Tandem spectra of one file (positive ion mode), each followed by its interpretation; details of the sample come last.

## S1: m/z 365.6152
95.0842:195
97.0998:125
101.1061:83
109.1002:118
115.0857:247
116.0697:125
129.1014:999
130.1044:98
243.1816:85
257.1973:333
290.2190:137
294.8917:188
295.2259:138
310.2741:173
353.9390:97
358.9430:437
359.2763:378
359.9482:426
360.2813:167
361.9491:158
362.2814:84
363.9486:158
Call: Small ions: 116.0697 C5H10NO2+, 115.0857 C5H11N2O+, 101.1061 C5H13N2+, 97.0998 C7H13+. No formula scored well. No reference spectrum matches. tR 5.7 min.

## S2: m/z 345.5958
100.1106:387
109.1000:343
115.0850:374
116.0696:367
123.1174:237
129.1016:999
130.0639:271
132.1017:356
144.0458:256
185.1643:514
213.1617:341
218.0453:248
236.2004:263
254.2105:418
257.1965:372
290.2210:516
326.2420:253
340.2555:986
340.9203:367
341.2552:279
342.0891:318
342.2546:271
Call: Small ions: 123.1174 C9H15+, 116.0696 C5H10NO2+, 115.0850 C5H11N2O+, 100.1106 C6H14N+. No formula scored well. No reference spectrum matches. tR 5.8 min.

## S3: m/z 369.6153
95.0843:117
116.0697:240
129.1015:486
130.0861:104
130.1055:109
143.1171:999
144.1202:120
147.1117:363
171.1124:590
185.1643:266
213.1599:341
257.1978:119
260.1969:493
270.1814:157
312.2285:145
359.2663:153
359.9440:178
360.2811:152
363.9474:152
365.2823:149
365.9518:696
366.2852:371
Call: Small ions: 116.0697 C5H10NO2+. No formula scored well. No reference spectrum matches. tR 5.8 min.

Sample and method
Sample origin: Photorhabdus or Xenorhabdus
Instrument: impact
Preparation in this study: Bacterial cultures grown in two media, extracted with methanol, analysed by LC-MS/MS on a Bruker impact qTOF.
Method: Bruker impact qTOF LC-MS/MS
Extract: methanol
Material: bacterial culture extract
Study: PhotoXeno Thai screen
Keywords: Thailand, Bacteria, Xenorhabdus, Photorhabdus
